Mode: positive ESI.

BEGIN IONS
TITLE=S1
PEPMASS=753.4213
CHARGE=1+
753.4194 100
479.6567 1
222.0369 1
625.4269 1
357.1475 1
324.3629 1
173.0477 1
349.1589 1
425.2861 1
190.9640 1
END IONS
The ion is C34H66NaO16+. Another ion of the same compound would help confirm this. Observed at 6.7 min.

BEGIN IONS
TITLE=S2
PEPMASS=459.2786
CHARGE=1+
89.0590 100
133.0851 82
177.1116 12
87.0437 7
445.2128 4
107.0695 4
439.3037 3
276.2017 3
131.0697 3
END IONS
[M+H]+ of C20H42O11, probably decaethylene glycol, OCCOCCOCCOCCOCCOCCOCCOCCOCCOCCO. Likely class: Organooxygen compounds. (p = 0.71). Observed at 6.9 min.
Candidates for C20H42O11 [M+H]+, with the chance of each: decaethylene glycol, OCCOCCOCCOCCOCCOCCOCCOCCOCCOCCO: 0.71; not listed: 0.29
Peak formulas, by exact mass: 87.0437 C4H7O2+; 89.0590 C4H9O2+

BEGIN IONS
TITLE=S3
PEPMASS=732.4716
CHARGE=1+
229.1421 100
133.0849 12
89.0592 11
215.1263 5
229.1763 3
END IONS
Candidate ion formulas, none certain: C34H70NO15+ (score 0.52, explains 73%). The first would be C34H66O15 as [M+NH4]+. Under C34H70NO15+: main product ions: 229.1421 C12H21O4+, 215.1263 C11H19O4+, 89.0592 C4H9O2+. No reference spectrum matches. Observed at 7.3 min.

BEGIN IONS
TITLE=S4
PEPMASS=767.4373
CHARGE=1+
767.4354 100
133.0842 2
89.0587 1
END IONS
Ion C35H68NaO16+, likely [M+Na]+ of C35H68O16; structure open. Another ion of the same compound would help confirm this. (p = 0.88). Observed at 7.2 min.
Peak formulas, by exact mass: 89.0587 C4H9O2+; 767.4354 C35H68NaO16+ (precursor)

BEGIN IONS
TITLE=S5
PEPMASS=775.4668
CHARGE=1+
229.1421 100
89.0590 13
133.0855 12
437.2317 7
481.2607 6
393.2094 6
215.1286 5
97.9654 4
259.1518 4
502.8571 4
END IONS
Tentative composition C36H71O17+. (p = 0.64). Observed at 7.4 min.
Candidates for C36H70O17 [M+H]+, with the chance of each: COC(=O)CCCCCCCC(=O)OCCOCCOCCOCCOCCOCCOCCOCCOCCOCCOCCOCCOCCO (in silico): 0.08; O=C(O)CCCCCCCCC(=O)OCCOCCOCCOCCOCCOCCOCCOCCOCCOCCOCCOCCOCCO (in silico): 0.05; not listed: 0.87
Peak formulas, by exact mass: 89.0590 C4H9O2+; 229.1421 C12H21O4+; 393.2094 C18H33O9+; 481.2607 C22H41O11+

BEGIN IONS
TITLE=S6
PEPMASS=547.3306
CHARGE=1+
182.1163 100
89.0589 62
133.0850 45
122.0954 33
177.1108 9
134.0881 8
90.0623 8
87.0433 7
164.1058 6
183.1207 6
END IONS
The ion is C24H51O13+. Observed at 6.7 min.

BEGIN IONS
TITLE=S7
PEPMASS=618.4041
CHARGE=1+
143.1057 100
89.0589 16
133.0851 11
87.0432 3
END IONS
[M+NH4]+ of C28H56O13, probably CCCCCC(=O)OCCOCCOCCOCCOCCOCCOCCOCCOCCOCCOCCO. (p = 0.72). Observed at 7.1 min.
Candidates for C28H56O13 [M+NH4]+, with the chance of each: CCCCCC(=O)OCCOCCOCCOCCOCCOCCOCCOCCOCCOCCOCCO: 0.72; CCC(C)(C)C(=O)OCCOCCOCCOCCOCCOCCOCCOCCOCCOCCOCCO: 0.03; not listed: 0.25
Peak formulas, by exact mass: 89.0589 C4H9O2+; 143.1057 C8H15O2+

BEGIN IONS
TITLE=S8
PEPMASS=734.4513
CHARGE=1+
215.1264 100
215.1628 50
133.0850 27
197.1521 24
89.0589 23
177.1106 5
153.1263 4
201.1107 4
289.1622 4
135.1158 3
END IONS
Ion C33H68NO16+, likely [M+NH4]+ of C33H64O16; structure open. A better scan would help confirm this. (p = 0.81). Observed at 6.8 min.
Peak formulas, by exact mass: 89.0589 C4H9O2+; 153.1263 C10H17O+; 197.1521 C12H21O2+; 201.1107 C10H17O4+; 215.1264 C11H19O4+; 215.1628 C12H23O3+; 289.1622 C14H25O6+

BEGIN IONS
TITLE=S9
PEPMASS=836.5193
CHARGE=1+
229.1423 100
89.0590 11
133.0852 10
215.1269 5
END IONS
Ion C38H78NO18+, likely [M+NH4]+ of C38H74O18; structure open. (p = 0.80). Observed at 7.4 min.
Candidates for C38H74O18 [M+NH4]+, with the chance of each: COC(=O)CCCCCCCC(=O)OCCOCCOCCOCCOCCOCCOCCOCCOCCOCCOCCOCCOCCOCCO (in silico): 0.14; O=C(O)CCCCCCCCC(=O)OCCOCCOCCOCCOCCOCCOCCOCCOCCOCCOCCOCCOCCOCCO (in silico): 0.04; not listed: 0.82
Peak formulas, by exact mass: 89.0590 C4H9O2+; 215.1269 C11H19O4+; 229.1423 C12H21O4+

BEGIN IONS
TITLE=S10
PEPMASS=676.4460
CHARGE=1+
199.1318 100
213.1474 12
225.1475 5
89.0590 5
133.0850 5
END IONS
Ion C31H66NO14+, likely [M+NH4]+ of C31H62O14; structure open. (p = 0.78). Observed at 7.5 min.
Peak formulas, by exact mass: 89.0590 C4H9O2+; 199.1318 C11H19O3+; 213.1474 C12H21O3+; 225.1475 C13H21O3+

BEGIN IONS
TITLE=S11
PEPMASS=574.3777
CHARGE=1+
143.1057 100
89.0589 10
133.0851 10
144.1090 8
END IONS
[M+NH4]+ of C26H52O12, probably CCCCCC(=O)OCCOCCOCCOCCOCCOCCOCCOCCOCCOCCO. (p = 0.73). Observed at 7.0 min.
Candidates for C26H52O12 [M+NH4]+, with the chance of each: CCCCCC(=O)OCCOCCOCCOCCOCCOCCOCCOCCOCCOCCO: 0.73; not listed: 0.27
Peak formulas, by exact mass: 89.0589 C4H9O2+; 143.1057 C8H15O2+

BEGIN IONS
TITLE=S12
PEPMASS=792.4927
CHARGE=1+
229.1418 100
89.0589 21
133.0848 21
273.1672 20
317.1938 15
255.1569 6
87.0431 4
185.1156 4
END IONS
Ion C36H74NO17+, likely [M+NH4]+ of C36H70O17; structure open. (p = 0.80). Observed at 6.8 min.
Peak formulas, by exact mass: 87.0431 C4H7O2+; 89.0589 C4H9O2+; 185.1156 C10H17O3+; 229.1418 C12H21O4+; 255.1569 C14H23O4+; 273.1672 C14H25O5+; 317.1938 C16H29O6+

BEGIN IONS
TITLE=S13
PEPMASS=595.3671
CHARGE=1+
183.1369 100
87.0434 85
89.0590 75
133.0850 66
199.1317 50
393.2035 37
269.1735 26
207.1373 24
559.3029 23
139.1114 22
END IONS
Fragments with one fitting formula: 89.0590 C4H9O2+, 87.0434 C4H7O2+. No formula scored well. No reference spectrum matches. Observed at 7.5 min.

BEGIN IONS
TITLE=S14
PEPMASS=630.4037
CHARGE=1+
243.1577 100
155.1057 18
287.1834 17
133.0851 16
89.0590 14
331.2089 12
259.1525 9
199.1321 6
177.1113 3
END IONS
Ion C29H60NO13+, likely [M+NH4]+ of C29H56O13; structure open. (p = 0.87). Observed at 7.0 min.
Candidates for C29H56O13 [M+NH4]+, with the chance of each: O=C(O)CCCCCCCCCC(=O)OCCOCCOCCOCCOCCOCCOCCOCCOCCO (in silico): 0.09; O=C(CCCCCCCCCC(=O)OCCOCCOCCOCCOCCO)OCCOCCOCCOCCO (in silico): 0.03; not listed: 0.88
Peak formulas, by exact mass: 89.0590 C4H9O2+; 155.1057 C9H15O2+; 199.1321 C11H19O3+; 243.1577 C13H23O4+; 259.1525 C13H23O5+; 287.1834 C15H27O5+; 331.2089 C17H31O6+

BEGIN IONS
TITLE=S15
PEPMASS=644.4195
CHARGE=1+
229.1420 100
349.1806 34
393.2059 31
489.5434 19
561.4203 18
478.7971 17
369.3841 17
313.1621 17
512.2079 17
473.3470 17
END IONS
The ion is C30H62NO13+. A better scan would help confirm this. Observed at 7.2 min.

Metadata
Source given for the study: environmental samples
Instrument: LTQ Orbitrap Elite
Sample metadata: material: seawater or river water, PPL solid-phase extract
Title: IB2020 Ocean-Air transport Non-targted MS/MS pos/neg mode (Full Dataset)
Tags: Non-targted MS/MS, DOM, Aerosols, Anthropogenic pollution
